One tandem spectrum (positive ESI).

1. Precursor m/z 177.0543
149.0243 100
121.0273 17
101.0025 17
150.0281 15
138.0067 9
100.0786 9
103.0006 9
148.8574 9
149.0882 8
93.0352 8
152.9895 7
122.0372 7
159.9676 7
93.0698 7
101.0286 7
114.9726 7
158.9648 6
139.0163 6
Peaks explained: 149.0243 C8H5O3+, 121.0273 C7H5O2+, 93.0698 C7H9+, 93.0352 C6H5O+. Likely formula C10H8O3 ([M+H]+, ion C10H9O3+). Confidence 0.72. Observed at 3.6 min.

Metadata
Sample origin: Cyanobacteria
Mass spectrometer: maXis
Preparation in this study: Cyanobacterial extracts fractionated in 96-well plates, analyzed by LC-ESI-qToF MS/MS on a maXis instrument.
Run details: method: LC-ESI-qToF MS/MS, maXis
Study: Cyanobacteria
Repository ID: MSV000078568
